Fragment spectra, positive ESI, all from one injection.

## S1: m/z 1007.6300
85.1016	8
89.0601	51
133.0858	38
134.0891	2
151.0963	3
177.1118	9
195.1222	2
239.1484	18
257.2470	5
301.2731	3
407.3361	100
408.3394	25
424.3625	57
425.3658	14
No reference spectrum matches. Formula: undetermined. Low-mass fragments fit 133.0858 C6H13O3+, 89.0601 C4H9O2+, 85.1016 C6H13+. Elutes at 318 s.

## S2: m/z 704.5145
85.1016	23	C6H13+
87.0445	10	C4H7O2+
89.0601	100	C4H9O2+
90.0634	5
117.0911	9	C6H13O2+
131.0702	3
133.0858	54	C6H13O3+
134.0891	4
141.1636	4	C10H21+
177.1119	18	C8H17O4+
185.1897	4
221.1380	4
229.2159	7	C14H29O2+
273.2419	5	C16H33O3+
Tentatively CCCCCCCCCCOCCOCCOCCOCCOCCOCCOCCOCCOCCOCCOCCOCCO or a related isomer (C34H70O13, [M+NH4]+). Class: Organooxygen compounds. Estimated probability 0.54. Elutes at 312 s.
Candidates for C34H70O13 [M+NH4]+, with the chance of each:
54% CCCCCCCCCCOCCOCCOCCOCCOCCOCCOCCOCCOCCOCCOCCOCCO
46% not listed

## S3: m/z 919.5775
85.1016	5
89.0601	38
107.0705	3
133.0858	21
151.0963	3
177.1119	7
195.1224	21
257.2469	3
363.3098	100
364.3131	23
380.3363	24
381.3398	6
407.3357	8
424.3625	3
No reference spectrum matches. Formula: undetermined. Low-mass fragments fit 133.0858 C6H13O3+, 89.0601 C4H9O2+, 85.1016 C6H13+. Elutes at 316 s.

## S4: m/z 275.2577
81.0704	3
85.1017	29	C6H13+
89.0602	100
90.0634	5
93.0703	4
95.0859	3
107.0706	79	C4H11O3+
108.0738	4
109.1013	3
119.0857	3
121.1012	4
133.1011	3
135.1169	3
147.1167	3
Likely 2-(2-dodecoxyethoxy)ethanol, CCCCCCCCCCCCOCCOCCO or a close isomer (C16H34O3, [M+H]+). Class: Organooxygen compounds. Estimated probability 0.74. Elutes at 310 s.
Candidates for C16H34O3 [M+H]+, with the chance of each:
74% 2-(2-dodecoxyethoxy)ethanol, CCCCCCCCCCCCOCCOCCO
26% not listed

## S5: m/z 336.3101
85.1017	16	C6H13+
89.0602	100
90.0634	6
97.1015	2
99.1171	2
107.0705	5	C4H11O3+
133.0859	29
134.0891	3
151.0963	64	C6H15O4+
152.0997	5
257.2468	2
319.2838	22	C18H39O4+
320.2871	5
Likely Triethylene Glycol Monododecyl Ether, CCCCCCCCCCCCOCCOCCOCCO or a close isomer (C18H38O4, [M+NH4]+). Class: Organooxygen compounds. Estimated probability 0.72. Elutes at 313 s.
Candidates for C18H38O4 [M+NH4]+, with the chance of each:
72% Triethylene Glycol Monododecyl Ether, CCCCCCCCCCCCOCCOCCOCCO
6% 2-[2-[2-(10-methylundecoxy)ethoxy]ethoxy]ethanol, CC(C)CCCCCCCCCOCCOCCOCCO
5% 2-[2-[2-(3-methylundecoxy)ethoxy]ethoxy]ethanol, CCCCCCCCC(C)CCOCCOCCOCCO
4% 2-[2-[2-(9-methylundecoxy)ethoxy]ethoxy]ethanol, CCC(C)CCCCCCCCOCCOCCOCCO
3% 2-[2-[2-(5-methylundecoxy)ethoxy]ethoxy]ethanol, CCCCCCC(C)CCCCOCCOCCOCCO
10% not listed

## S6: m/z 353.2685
79.0548	24	C6H7+
81.0704	68	C6H9+
93.0703	39	C7H9+
95.0859	68	C7H11+
107.0858	42	C8H11+
109.1014	44	C8H13+
121.1013	43	C9H13+
135.1168	35	C10H15+
142.9385	100
147.1185	22
149.1324	31	C11H17+
163.1480	22	C12H19+
243.2105	32	C18H27+
261.2209	67	C18H29O+
Ion formula C21H37O4+; adduct and structure open. Estimated probability 1.00. Elutes at 306 s.

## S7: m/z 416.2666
85.1016	16	C6H13+
89.0601	100	C4H9O2+
90.0634	5
97.1015	2
99.1171	2
107.0705	6	C4H11O3+
133.0858	33	C6H13O3+
134.0892	2
151.0963	88	C6H15O4+
152.0997	7
257.2471	4
319.2837	78	C18H39O4+
320.2870	20
Likely 2-[2-(2-dodecoxyethoxy)ethoxy]ethyl hydrogen sulfate, CCCCCCCCCCCCOCCOCCOCCOS(=O)(=O)O or a close isomer (C18H38O7S, [M+NH4]+). Class: Organic sulfuric acids and derivatives. Estimated probability 0.70. Elutes at 313 s.
Candidates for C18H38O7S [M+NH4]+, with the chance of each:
70% 2-[2-(2-dodecoxyethoxy)ethoxy]ethyl hydrogen sulfate, CCCCCCCCCCCCOCCOCCOCCOS(=O)(=O)O
30% not listed

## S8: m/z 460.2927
85.1016	14	C6H13+
89.0601	99	C4H9O2+
90.0634	5
107.0705	7	C4H11O3+
133.0858	44	C6H13O3+
134.0892	4
151.0963	6	C6H15O4+
177.1119	12	C8H17O4+
195.1225	43	C8H19O5+
196.1258	5
257.2469	5	C16H33O2+
363.3098	100	C20H43O5+
364.3132	27
365.3160	3
Likely CCCCCCCCCCCCOCCOCCOCCOCCOS(=O)(=O)O or a close isomer (C20H42O8S, [M+NH4]+). Class: Organic sulfuric acids and derivatives. Estimated probability 0.75. Elutes at 315 s.
Candidates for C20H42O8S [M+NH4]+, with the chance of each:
75% CCCCCCCCCCCCOCCOCCOCCOCCOS(=O)(=O)O
25% not listed

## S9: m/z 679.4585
85.1016	2	C6H13+
87.0445	1	C4H7O2+
89.0601	10	C4H9O2+
97.1015	1	C7H13+
109.1015	1	C8H13+
125.0962	1	C8H13O+
133.0859	6	C6H13O3+
177.1120	2	C8H17O4+
184.0730	1
223.1324	1	C13H19O3+
257.2470	1	C16H33O2+
583.4407	3	C30H63O10+
600.4667	2
679.4593	100	C33H68NaO12+ (precursor)
Tentatively CCCCCCCCCCCOCCOCCOCCOCCOCCOCCOCCOCCOCCOCCOCCO or a related isomer (C33H68O12, [M+Na]+). Class: Organooxygen compounds. This ion alone may not settle the call. Estimated probability 0.56. Elutes at 321 s.

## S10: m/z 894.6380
85.1017	17	C6H13+
87.0445	18	C4H7O2+
89.0602	100	C4H9O2+
90.0635	4
97.1015	4
117.0911	12	C6H13O2+
131.0703	5	C6H11O3+
133.0859	52	C6H13O3+
134.0892	3
175.0966	3
177.1119	18	C8H17O4+
221.1379	3
243.2316	5	C15H31O2+
287.2575	3
Likely CCCCCCCCCCCOCCOCCOCCOCCOCCOCCOCCOCCOCCOCCOCCOCCOCCOCCOCCOCCO or a close isomer (C43H88O17, [M+NH4]+). Class: Organooxygen compounds. Estimated probability 0.70. Elutes at 319 s.
Candidates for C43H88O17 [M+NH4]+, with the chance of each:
70% CCCCCCCCCCCOCCOCCOCCOCCOCCOCCOCCOCCOCCOCCOCCOCCOCCOCCOCCOCCO
30% not listed

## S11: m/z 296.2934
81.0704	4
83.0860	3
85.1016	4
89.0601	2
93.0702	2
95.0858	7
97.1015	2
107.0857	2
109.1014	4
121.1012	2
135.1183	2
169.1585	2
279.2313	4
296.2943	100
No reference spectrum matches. Formula: undetermined. Low-mass fragments fit 169.1585 C11H21O+, 109.1014 C8H13+, 97.1015 C7H13+, 95.0858 C7H11+, 93.0702 C7H9+, 89.0601 C4H9O2+, 85.1016 C6H13+, 83.0860 C6H11+, 81.0704 C6H9+. Elutes at 312 s.

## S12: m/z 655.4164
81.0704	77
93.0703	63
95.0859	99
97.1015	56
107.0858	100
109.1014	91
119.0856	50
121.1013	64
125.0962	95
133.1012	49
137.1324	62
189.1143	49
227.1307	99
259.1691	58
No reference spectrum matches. Candidate ion formulas, none certain: C34H59N2O10+ (100% of fragment height). Low-mass fragments fit 137.1324 C10H17+, 133.1012 C10H13+, 125.0962 C8H13O+, 121.1013 C9H13+, 119.0856 C9H11+, 109.1014 C8H13+, 107.0858 C8H11+, 97.1015 C7H13+, 95.0859 C7H11+, 93.0703 C7H9+, 81.0704 C6H9+. Elutes at 308 s.

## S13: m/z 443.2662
85.1016	16	C6H13+
89.0601	100	C4H9O2+
90.0634	5
99.1171	3
107.0705	6	C4H11O3+
133.0858	43	C6H13O3+
134.0891	3
151.0963	6	C6H15O4+
177.1119	11	C8H17O4+
195.1224	37	C8H19O5+
196.1258	4
257.2468	4
363.3097	36	C20H43O5+
364.3130	11
Likely CCCCCCCCCCCCOCCOCCOCCOCCOS(=O)(=O)O or a close isomer (C20H42O8S, [M+H]+). Class: Organic sulfuric acids and derivatives. Estimated probability 0.73. Elutes at 315 s.
Candidates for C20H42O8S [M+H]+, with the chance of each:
73% CCCCCCCCCCCCOCCOCCOCCOCCOS(=O)(=O)O
27% not listed

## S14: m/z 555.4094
83.0860	3
85.1017	24	C6H13+
87.0445	7	C4H7O2+
89.0602	100	C4H9O2+
90.0634	5
99.1171	2
117.0911	6	C6H13O2+
133.0859	46	C6H13O3+
134.0891	3
141.1637	3
177.1119	12	C8H17O4+
185.1898	3
229.2159	3
Tentatively CCCCCCCCCCOCCOCCOCCOCCOCCOCCOCCOCCOCCO or a related isomer (C28H58O10, [M+H]+). Class: Organooxygen compounds. Estimated probability 0.50. Elutes at 314 s.
Candidates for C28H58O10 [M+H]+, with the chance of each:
50% CCCCCCCCCCOCCOCCOCCOCCOCCOCCOCCOCCOCCO
6% CC(C)CCCCCCCOCCOCCOCCOCCOCCOCCOCCOCCOCCO
44% not listed

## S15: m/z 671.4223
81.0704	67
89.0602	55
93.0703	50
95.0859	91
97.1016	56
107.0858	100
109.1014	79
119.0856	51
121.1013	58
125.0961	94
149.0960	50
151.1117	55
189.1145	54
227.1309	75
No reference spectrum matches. Candidate ion formulas, none certain: C33H59N4O10+ (96% of fragment height). Low-mass fragments fit 151.1117 C10H15O+, 149.0960 C10H13O+, 125.0961 C8H13O+, 121.1013 C9H13+, 119.0856 C9H11+, 109.1014 C8H13+, 107.0858 C8H11+, 97.1016 C7H13+, 95.0859 C7H11+, 93.0703 C7H9+, 89.0602 C4H9O2+, 81.0704 C6H9+. Elutes at 307 s.

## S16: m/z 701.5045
85.1016	19	C6H13+
87.0445	11	C4H7O2+
89.0601	100	C4H9O2+
90.0634	4
97.1015	4
99.1171	3
117.0911	8	C6H13O2+
131.0703	3
133.0858	45	C6H13O3+
134.0892	3
163.0751	12	C10H11O2+
177.1119	12	C8H17O4+
227.2001	5	C14H27O2+
605.4222	3
Best ion formula, uncertain: C35H73O13+. Estimated probability 0.56. Elutes at 321 s.
Candidates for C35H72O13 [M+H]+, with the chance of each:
40% CCCCCCCCCCCOCCOCCOCCOCCOCCOCCOCCOCCOCCOCCOCCOCCO
60% not listed

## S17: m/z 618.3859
81.0704	18	C6H9+
89.0602	21	C4H9O2+
95.0859	16	C7H11+
97.1016	40	C7H13+
107.0858	23	C8H11+
109.1014	16	C8H13+
125.0962	60	C8H13O+
189.1120	54	C9H17O4+
227.1274	100	C12H19O4+
397.2217	38	C21H33O7+
413.2545	25	C22H37O7+
415.2315	44	C21H35O8+
583.3474	20	C31H51O10+
585.3259	16
Best ion formula, uncertain: C31H56NO11+. Elutes at 307 s.

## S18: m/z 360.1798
105.0337	46	C7H5O+
106.0370	4
163.0751	100	C10H11O2+
164.0784	14
Tentatively Di(propylene glycol) dibenzoate, CC(COCC(C)OC(=O)c1ccccc1)OC(=O)c1ccccc1 (C20H22O5, [M+NH4]+). Estimated probability 0.53. Elutes at 321 s.
Candidates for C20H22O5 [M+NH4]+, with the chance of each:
53% Di(propylene glycol) dibenzoate, CC(COCC(C)OC(=O)c1ccccc1)OC(=O)c1ccccc1
14% 2-(2-benzoyloxypropoxy)propyl benzoate, CC(COC(=O)c1ccccc1)OCC(C)OC(=O)c1ccccc1
6% 2-(1-benzoyloxypropan-2-yloxy)propyl benzoate, CC(COC(=O)c1ccccc1)OC(C)COC(=O)c1ccccc1
4% 3-(3-benzoyloxypropoxy)propyl benzoate, O=C(OCCCOCCCOC(=O)c1ccccc1)c1ccccc1
23% not listed

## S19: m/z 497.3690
81.0704	5	C6H9+
85.1017	19	C6H13+
87.0444	5	C4H7O2+
89.0602	100	C4H9O2+
90.0635	4
95.0859	6	C7H11+
107.0858	5	C8H11+
109.1014	5	C8H13+
117.0912	6	C6H13O2+
125.0961	5	C8H13O+
133.0859	49	C6H13O3+
177.1120	14	C8H17O4+
199.1691	28	C12H23O2+
215.2000	5	C13H27O2+
Likely formula C25H52O9 ([M+H]+, ion C25H53O9+). A better scan would help confirm this. Estimated probability 0.79. Elutes at 306 s.
Candidates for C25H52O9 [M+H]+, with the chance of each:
30% CCCCCCCCCOCCOCCOCCOCCOCCOCCOCCOCCO
70% not listed

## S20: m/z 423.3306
83.0860	3
85.1016	23	C6H13+
87.0444	3
89.0601	100	C4H9O2+
90.0634	5
99.1171	2
117.0911	3
133.0858	42	C6H13O3+
134.0891	3
141.1637	2
177.1119	10	C8H17O4+
239.1485	4
283.1745	4
407.3361	3
Tentatively CCCCCCCCCCOCCOCCOCCOCCOCCOCCO or a related isomer (C22H46O7, [M+H]+). Class: Organooxygen compounds. Estimated probability 0.63. Elutes at 315 s.
Candidates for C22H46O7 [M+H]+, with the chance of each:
63% CCCCCCCCCCOCCOCCOCCOCCOCCOCCO
5% CCCCCC(CCC)COCCOCCOCCOCCOCCOCCO
32% not listed

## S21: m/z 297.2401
81.0704	25	C6H9+
83.0860	13	C6H11+
93.0703	12	C7H9+
95.0859	26	C7H11+
97.1015	11	C7H13+
99.0919	11
107.0858	11	C8H11+
109.1014	14	C8H13+
121.1013	15	C9H13+
135.1168	11	C10H15+
261.2251	8
268.2628	9
279.2360	13
297.2397	100	C16H34NaO3+ (precursor)
Likely 2-(2-dodecoxyethoxy)ethanol, CCCCCCCCCCCCOCCOCCO or a close isomer (C16H34O3, [M+Na]+). Class: Organooxygen compounds. This ion alone may not settle the call. Estimated probability 0.70. Elutes at 309 s.

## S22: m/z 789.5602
85.1017	19	C6H13+
87.0445	16	C4H7O2+
89.0602	100	C4H9O2+
90.0634	4
97.1016	5	C7H13+
99.1172	3
117.0912	11	C6H13O2+
131.0703	4	C6H11O3+
133.0859	49	C6H13O3+
134.0891	3
177.1120	14	C8H17O4+
227.2000	4	C14H27O2+
243.2316	3
447.3463	3
Best ion formula, uncertain: C39H81O15+. Estimated probability 0.58. Elutes at 320 s.
Candidates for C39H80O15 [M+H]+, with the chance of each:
41% CCCCCCCCCCCOCCOCCOCCOCCOCCOCCOCCOCCOCCOCCOCCOCCOCCOCCO
59% not listed

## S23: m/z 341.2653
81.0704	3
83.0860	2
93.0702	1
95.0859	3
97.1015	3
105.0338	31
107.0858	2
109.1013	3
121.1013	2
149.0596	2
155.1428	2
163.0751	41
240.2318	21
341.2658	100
Best ion formula, uncertain: C18H38NaO4+. This ion alone may not settle the call. Elutes at 315 s.

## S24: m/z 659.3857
81.0704	24	C6H9+
83.0860	23	C6H11+
85.1017	37	C6H13+
89.0602	100
95.0859	26	C7H11+
97.1016	25	C7H13+
107.0858	37	C8H11+
109.1014	35	C8H13+
121.1013	22	C9H13+
125.0962	44	C8H13O+
133.0859	67
177.1144	24
189.1145	31	C12H15NO+•
227.1271	65	C12H19O4+
Best ion formula, uncertain: C32H51N8O7+. This spectrum alone may not be enough to confirm it. Estimated probability 0.70. Elutes at 307 s.
Candidates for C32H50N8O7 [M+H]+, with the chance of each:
21% CC(C)CC(NC(=O)C(Cc1cnc[nH]1)NC(=O)C(N)C(C)C)C(=O)N1CCCC1C(=O)N1CCCC1C(=O)N1CCCC1C(=O)O
3% CCC(C)C(NC(=O)C(Cc1cnc[nH]1)NC(=O)C(N)C(C)C)C(=O)N1CCCC1C(=O)N1CCCC1C(=O)N1CCCC1C(=O)O (in silico)
76% not listed

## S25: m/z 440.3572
83.0861	3
85.1017	23	C6H13+
89.0602	100	C4H9O2+
90.0634	5
117.0912	3
133.0859	52	C6H13O3+
134.0892	4
141.1636	4
177.1119	16	C8H17O4+
229.2159	8	C14H29O2+
273.2421	3
283.1746	14	C12H27O7+
423.3309	19	C22H47O7+
424.3341	6
Tentatively CCCCCCCCCCOCCOCCOCCOCCOCCOCCO or a related isomer (C22H46O7, [M+NH4]+). Class: Organooxygen compounds. Estimated probability 0.51. Elutes at 315 s.
Candidates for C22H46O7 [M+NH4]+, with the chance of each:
45% CCCCCCCCCCOCCOCCOCCOCCOCCOCCO
6% CC(C)CCCCCCCOCCOCCOCCOCCOCCOCCO
49% not listed

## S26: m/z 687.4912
83.0860	4
85.1016	23	C6H13+
87.0445	12	C4H7O2+
89.0601	100	C4H9O2+
90.0634	5
107.0857	3
117.0911	9	C6H13O2+
131.0703	3
133.0858	49	C6H13O3+
134.0892	3
141.1635	3
177.1119	13	C8H17O4+
185.1898	3
229.2156	4
Tentatively CCCCCCCCCCOCCOCCOCCOCCOCCOCCOCCOCCOCCOCCOCCOCCO or a related isomer (C34H70O13, [M+H]+). Estimated probability 0.69. Elutes at 313 s.
Candidates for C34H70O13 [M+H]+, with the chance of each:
69% CCCCCCCCCCOCCOCCOCCOCCOCCOCCOCCOCCOCCOCCOCCOCCO
31% not listed

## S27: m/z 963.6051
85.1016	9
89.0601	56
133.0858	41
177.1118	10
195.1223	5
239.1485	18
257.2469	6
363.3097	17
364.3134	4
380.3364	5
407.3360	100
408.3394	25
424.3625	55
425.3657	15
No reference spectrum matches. Formula: undetermined. Low-mass fragments fit 133.0858 C6H13O3+, 89.0601 C4H9O2+, 85.1016 C6H13+. Elutes at 317 s.

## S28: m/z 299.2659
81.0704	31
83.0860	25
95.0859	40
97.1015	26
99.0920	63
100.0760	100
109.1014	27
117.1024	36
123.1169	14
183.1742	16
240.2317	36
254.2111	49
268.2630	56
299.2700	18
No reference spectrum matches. Formula: undetermined. Low-mass fragments fit 99.0920 C5H11N2+, 97.1015 C7H13+, 95.0859 C7H11+, 83.0860 C6H11+, 81.0704 C6H9+. Elutes at 307 s.

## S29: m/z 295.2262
79.0547	31	C6H7+
81.0704	54	C6H9+
93.0702	58	C7H9+
95.0858	40	C7H11+
99.0807	49	C6H11O+
107.0857	44	C8H11+
109.1013	28	C8H13+
121.1012	39	C9H13+
133.1010	26	C10H13+
135.1167	44	C10H15+
151.1115	57	C10H15O+
161.1322	28	C12H17+
179.1427	96	C12H19O+
277.2157	100	C18H29O2+
A weak lead: FA 18:3;O, C18H30O3, [M+H]+. Estimated probability 0.54. Elutes at 319 s.

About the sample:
Source given for the study: drinking fountain
MS platform: Q Exactive
Preparation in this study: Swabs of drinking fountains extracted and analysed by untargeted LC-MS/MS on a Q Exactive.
Setting: public drinking fountain
Material: drinking fountain swab
Study: Wide MS Course Human Habitat Group 5
Keywords: Metabolomics, Meta-metabolimcs
